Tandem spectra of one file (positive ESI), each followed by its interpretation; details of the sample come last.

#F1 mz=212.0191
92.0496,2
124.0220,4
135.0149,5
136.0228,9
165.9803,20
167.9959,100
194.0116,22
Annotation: Tentative formulas, best first: C6H6ClF3N3+ 0.58; C5H10NO6S+ 0.37. Top candidate: [M+H]+ of C6H5ClF3N3. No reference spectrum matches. RT = 36 s

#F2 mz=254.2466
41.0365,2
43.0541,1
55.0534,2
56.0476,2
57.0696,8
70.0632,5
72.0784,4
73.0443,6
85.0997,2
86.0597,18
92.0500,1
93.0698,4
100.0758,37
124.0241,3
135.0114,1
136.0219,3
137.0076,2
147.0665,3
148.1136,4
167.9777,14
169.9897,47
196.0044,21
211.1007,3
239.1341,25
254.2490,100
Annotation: Composition C16H32NO+; not identified further. Another ion of the same compound would help confirm this. RT = 36 s

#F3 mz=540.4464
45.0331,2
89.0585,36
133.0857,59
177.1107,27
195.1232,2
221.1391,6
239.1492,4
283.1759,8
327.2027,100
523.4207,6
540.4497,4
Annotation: [M+NH4]+ of C28H58O8; a weak lead is CCCCCCCCCCCCCCOCCOCCOCCOCCOCCOCCOCCO or something close to it. Likely class: Organooxygen compounds. Estimated probability 0.59. RT = 37 s.
Peak formulas, by exact mass: 239.1492 C10H23O6+; 283.1759 C12H27O7+; 327.2027 C14H31O8+; 523.4207 C28H59O8+ (loss of NH3); 540.4497 C28H62NO8+ (precursor)
Chance of each structure for C28H58O8 [M+NH4]+: CCCCCCCCCCCCCCOCCOCCOCCOCCOCCOCCOCCO 0.59; not listed 0.41

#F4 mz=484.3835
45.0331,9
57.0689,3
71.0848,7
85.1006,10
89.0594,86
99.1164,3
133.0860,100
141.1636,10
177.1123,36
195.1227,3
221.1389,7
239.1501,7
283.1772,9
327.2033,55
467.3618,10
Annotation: [M+NH4]+ of C24H50O8; a weak lead is CCCCCCCCCCOCCOCCOCCOCCOCCOCCOCCO or something close to it. Estimated probability 0.65. RT = 38 s.
Peak formulas, by exact mass: 45.0331 C2H5O+; 71.0848 C5H11+; 85.1006 C6H13+; 89.0594 C4H9O2+; 133.0860 C6H13O3+; 141.1636 C10H21+; 177.1123 C8H17O4+; 221.1389 C10H21O5+; 283.1772 C12H27O7+; 327.2033 C14H31O8+ (loss of C10H23N)
Chance of each structure for C24H50O8 [M+NH4]+: CCCCCCCCCCOCCOCCOCCOCCOCCOCCOCCO 0.65; not listed 0.35

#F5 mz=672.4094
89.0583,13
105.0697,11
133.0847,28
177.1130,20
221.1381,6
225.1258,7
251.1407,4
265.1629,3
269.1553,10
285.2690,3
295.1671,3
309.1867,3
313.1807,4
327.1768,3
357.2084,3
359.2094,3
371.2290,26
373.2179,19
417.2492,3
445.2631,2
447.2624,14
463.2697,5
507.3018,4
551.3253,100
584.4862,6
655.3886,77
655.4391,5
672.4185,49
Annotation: Neutral losses: NH3 to 655.3886. Low-mass fragments fit 89.0583 C4H9O2+. Tentative formulas, best first: C35H64NO7P2+ 0.19. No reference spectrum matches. RT = 38 s

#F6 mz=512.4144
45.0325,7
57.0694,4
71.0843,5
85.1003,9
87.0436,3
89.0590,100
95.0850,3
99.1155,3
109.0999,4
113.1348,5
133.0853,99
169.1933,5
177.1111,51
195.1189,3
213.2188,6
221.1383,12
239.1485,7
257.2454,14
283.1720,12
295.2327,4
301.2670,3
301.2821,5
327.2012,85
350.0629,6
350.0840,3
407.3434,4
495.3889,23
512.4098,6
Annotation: [M+NH4]+ of C26H54O8; a weak lead is Dodecylheptaglycol, CCCCCCCCCCCCOCCOCCOCCOCCOCCOCCOCCO or something close to it. Estimated probability 0.68. RT = 39 s.
Peak formulas, by exact mass: 45.0325 C2H5O+; 71.0843 C5H11+; 85.1003 C6H13+; 89.0590 C4H9O2+; 133.0853 C6H13O3+; 169.1933 C12H25+; 177.1111 C8H17O4+; 213.2188 C14H29O+; 221.1383 C10H21O5+; 239.1485 C10H23O6+; 257.2454 C16H33O2+; 283.1720 C12H27O7+; 327.2012 C14H31O8+ (loss of C12H27N); 495.3889 C26H55O8+ (loss of NH3); 512.4098 C26H58NO8+ (precursor)
Chance of each structure for C26H54O8 [M+NH4]+: Dodecylheptaglycol, CCCCCCCCCCCCOCCOCCOCCOCCOCCOCCOCCO 0.68; not listed 0.32

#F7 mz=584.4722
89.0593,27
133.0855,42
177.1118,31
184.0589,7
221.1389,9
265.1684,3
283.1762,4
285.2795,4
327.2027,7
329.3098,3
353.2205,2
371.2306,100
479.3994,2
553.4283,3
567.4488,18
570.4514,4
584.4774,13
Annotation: Ion C30H66NO9+, likely [M+NH4]+ of C30H62O9; structure open. Estimated probability 0.81. RT = 39 s.
Peak formulas, by exact mass: 89.0593 C4H9O2+; 133.0855 C6H13O3+; 177.1118 C8H17O4+; 184.0589 C8H10NO4+; 221.1389 C10H21O5+; 285.2795 C18H37O2+; 327.2027 C14H31O8+; 567.4488 C30H63O9+ (loss of NH3); 584.4774 C30H66NO9+ (precursor)
Chance of each structure for C30H62O9 [M+NH4]+: CCCCCCCCCCCCCCOCCOCCOCCOCCOCCOCCOCCOCCO 0.43; CCCCCCCCCCCCC(C)OCCOCCOCCOCCOCCOCCOCCOCCO (in silico) 0.05; not listed 0.52

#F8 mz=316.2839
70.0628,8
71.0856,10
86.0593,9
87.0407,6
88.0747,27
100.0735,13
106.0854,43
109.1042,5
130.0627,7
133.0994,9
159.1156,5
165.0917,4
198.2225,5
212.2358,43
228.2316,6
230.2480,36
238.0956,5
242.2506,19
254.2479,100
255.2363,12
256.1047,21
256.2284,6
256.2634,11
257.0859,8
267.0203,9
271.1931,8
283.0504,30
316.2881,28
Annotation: [M+H]+ of C18H37NO3; a weak lead is 2-[dodecyl(2-hydroxyethyl)amino]ethyl acetate, CCCCCCCCCCCCN(CCO)CCOC(C)=O or something close to it. A better scan would help confirm this. Estimated probability 0.52. RT = 39 s.
Peak formulas, by exact mass: 71.0856 C5H11+; 86.0593 C4H8NO+; 88.0747 C4H10NO+; 100.0735 C5H10NO+; 106.0854 C4H12NO2+; 133.0994 C10H13+ (loss of C8H25NO3); 159.1156 C12H15+ (loss of C6H23NO3); 198.2225 C13H28N+ (loss of C5H10O3); 212.2358 C14H30N+ (loss of C4H8O3); 228.2316 C14H30NO+ (loss of C4H8O2); 230.2480 C14H32NO+ (loss of C4H6O2); 254.2479 C16H32NO+ (loss of C2H6O2); 256.2284 C15H30NO2+ (loss of C3H8O); 256.2634 C16H34NO+ (loss of C2H4O2)
Chance of each structure for C18H37NO3 [M+H]+: 2-[dodecyl(2-hydroxyethyl)amino]ethyl acetate, CCCCCCCCCCCCN(CCO)CCOC(C)=O 0.52; not listed 0.48

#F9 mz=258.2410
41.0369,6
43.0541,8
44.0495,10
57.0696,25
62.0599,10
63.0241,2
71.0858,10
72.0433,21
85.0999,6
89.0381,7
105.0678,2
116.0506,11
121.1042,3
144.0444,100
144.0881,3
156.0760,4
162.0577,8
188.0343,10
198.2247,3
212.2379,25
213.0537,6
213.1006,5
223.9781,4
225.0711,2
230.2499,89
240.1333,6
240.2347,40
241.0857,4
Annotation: Tentative composition C15H32NO2+. RT = 40 s

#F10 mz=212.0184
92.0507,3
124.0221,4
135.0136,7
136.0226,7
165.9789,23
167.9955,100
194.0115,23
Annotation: Composition C9H10NOS2+; not identified further. Much of the strong signal is not assigned to this ion. RT = 41 s

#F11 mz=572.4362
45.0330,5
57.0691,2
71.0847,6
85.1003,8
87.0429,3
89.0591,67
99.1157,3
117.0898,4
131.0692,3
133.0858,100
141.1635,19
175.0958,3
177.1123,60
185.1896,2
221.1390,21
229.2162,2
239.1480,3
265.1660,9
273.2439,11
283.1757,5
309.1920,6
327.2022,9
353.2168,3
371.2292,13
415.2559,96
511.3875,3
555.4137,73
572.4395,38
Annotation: [M+NH4]+ of C28H58O10; a weak lead is CCCCCCCCCCOCCOCCOCCOCCOCCOCCOCCOCCOCCO or something close to it. Estimated probability 0.51. RT = 41 s.
Peak formulas, by exact mass: 45.0330 C2H5O+; 71.0847 C5H11+; 85.1003 C6H13+; 89.0591 C4H9O2+; 133.0858 C6H13O3+; 141.1635 C10H21+; 177.1123 C8H17O4+; 221.1390 C10H21O5+; 283.1757 C12H27O7+; 327.2022 C14H31O8+; 371.2292 C16H35O9+; 415.2559 C18H39O10+ (loss of C10H23N); 555.4137 C28H59O10+ (loss of NH3); 572.4395 C28H62NO10+ (precursor)
Chance of each structure for C28H58O10 [M+NH4]+: CCCCCCCCCCOCCOCCOCCOCCOCCOCCOCCOCCOCCO 0.38; not listed 0.62

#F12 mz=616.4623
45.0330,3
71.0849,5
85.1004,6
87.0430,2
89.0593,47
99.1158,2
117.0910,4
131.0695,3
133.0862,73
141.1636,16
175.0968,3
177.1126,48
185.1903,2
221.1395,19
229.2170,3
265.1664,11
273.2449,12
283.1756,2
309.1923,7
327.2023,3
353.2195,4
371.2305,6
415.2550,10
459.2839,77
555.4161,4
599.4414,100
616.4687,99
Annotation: Neutral losses: NH3 to 599.4414. Low-mass fragments fit 141.1636 C10H21+, 89.0593 C4H9O2+, 85.1004 C6H13+. No confident formula. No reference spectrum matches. RT = 42 s

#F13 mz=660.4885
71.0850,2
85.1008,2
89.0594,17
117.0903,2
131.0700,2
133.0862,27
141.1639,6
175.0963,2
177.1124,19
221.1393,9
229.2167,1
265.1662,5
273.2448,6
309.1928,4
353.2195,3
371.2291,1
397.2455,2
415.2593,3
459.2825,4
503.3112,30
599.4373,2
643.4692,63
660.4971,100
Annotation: Low-mass fragments fit 141.1639 C10H21+, 89.0594 C4H9O2+. No confident formula. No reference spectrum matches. RT = 44 s

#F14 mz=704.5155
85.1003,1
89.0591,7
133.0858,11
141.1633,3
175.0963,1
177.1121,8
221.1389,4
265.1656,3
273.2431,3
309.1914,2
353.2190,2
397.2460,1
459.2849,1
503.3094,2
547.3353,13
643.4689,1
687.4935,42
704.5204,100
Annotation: Ion C34H74NO13+, likely [M+NH4]+ of C34H70O13; structure open. Estimated probability 0.89. RT = 45 s.
Peak formulas, by exact mass: 89.0591 C4H9O2+; 133.0858 C6H13O3+; 141.1633 C10H21+; 177.1121 C8H17O4+; 221.1389 C10H21O5+; 273.2431 C16H33O3+; 309.1914 C14H29O7+; 547.3353 C24H51O13+ (loss of C10H23N); 687.4935 C34H71O13+ (loss of NH3); 704.5204 C34H74NO13+ (precursor)
Chance of each structure for C34H70O13 [M+NH4]+: CCCCCCCCCCOCCOCCOCCOCCOCCOCCOCCOCCOCCOCCOCCOCCO 0.45; not listed 0.55

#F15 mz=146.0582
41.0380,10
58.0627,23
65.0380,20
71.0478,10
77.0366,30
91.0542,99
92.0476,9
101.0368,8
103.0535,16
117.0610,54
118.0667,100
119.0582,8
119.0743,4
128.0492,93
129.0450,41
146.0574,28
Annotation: Tentative composition C9H8NO+. Estimated probability 0.79. RT = 45 s.
Peak formulas, by exact mass: 41.0380 C3H5+ (loss of C6H3NO); 65.0380 C5H5+ (loss of C4H3NO); 77.0366 C6H5+ (loss of C3H3NO); 91.0542 C7H7+ (loss of C2HNO); 92.0476 C6H6N+ (loss of C3H2O); 101.0368 C8H5+ (loss of CH3NO); 103.0535 C8H7+ (loss of HNCO); 128.0492 C9H6N+ (loss of H2O)

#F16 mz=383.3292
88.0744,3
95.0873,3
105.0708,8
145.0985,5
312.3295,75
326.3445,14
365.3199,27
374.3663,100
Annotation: Tentative composition C27H43O+. A better scan would help confirm this. Much of the strong signal is not assigned to this ion. RT = 48 s

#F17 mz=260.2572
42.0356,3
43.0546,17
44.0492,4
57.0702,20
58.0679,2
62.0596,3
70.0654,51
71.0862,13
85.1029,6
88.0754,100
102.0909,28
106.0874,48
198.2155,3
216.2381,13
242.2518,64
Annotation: Low-mass fragments fit 106.0874 C4H12NO2+, 88.0754 C4H10NO+, 71.0862 C5H11+, 57.0702 C4H9+, 43.0546 C3H7+. No confident formula. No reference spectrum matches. RT = 49 s

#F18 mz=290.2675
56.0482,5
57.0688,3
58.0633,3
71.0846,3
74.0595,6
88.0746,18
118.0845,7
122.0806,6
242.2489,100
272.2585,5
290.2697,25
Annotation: Ion C16H36NO3+, likely [M+H]+ of C16H35NO3; structure open. Likely class: Organonitrogen compounds. Estimated probability 0.80. RT = 49 s.
Peak formulas, by exact mass: 56.0482 C3H6N+; 74.0595 C3H8NO+; 88.0746 C4H10NO+; 118.0845 C5H12NO2+ (loss of C11H24O); 122.0806 C4H12NO3+ (loss of C12H24); 242.2489 C15H32NO+ (loss of CH4O2); 272.2585 C16H34NO2+ (loss of H2O); 290.2697 C16H36NO3+ (precursor)
Chance of each structure for C16H35NO3 [M+H]+: N,N-bis(2-hydroxyethyl)dodecan-1-amine oxide, CCCCCCCCCCCC[N+]([O-])(CCO)CCO 0.46; not listed 0.54

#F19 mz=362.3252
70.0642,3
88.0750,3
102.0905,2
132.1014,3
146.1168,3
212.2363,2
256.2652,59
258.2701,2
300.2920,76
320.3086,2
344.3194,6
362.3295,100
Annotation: [M+H]+ of C20H43NO4; a weak lead is CCCCCCCCCCCCN(CCOCCO)CCOCCO or something close to it. Likely class: Organonitrogen compounds. Estimated probability 0.54. RT = 49 s.
Peak formulas, by exact mass: 88.0750 C4H10NO+; 132.1014 C6H14NO2+; 146.1168 C7H16NO2+; 256.2652 C16H34NO+ (loss of C4H10O3); 300.2920 C18H38NO2+ (loss of C2H6O2)
Chance of each structure for C20H43NO4 [M+H]+: CCCCCCCCCCCCN(CCOCCO)CCOCCO 0.54; not listed 0.46

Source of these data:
Preparation in this study: UPLC-QTOF-MS of vinegar, positive mode.
Study design: Metabolites in vinegar were profiled by UPLC-QTOF-MS.
Run details: method: positive mode UPLC-QTOF; run type: pooled QC
Title: Analysis of metabolites in vinegar using UPLC-Qtof-MS
Tags: vinegar
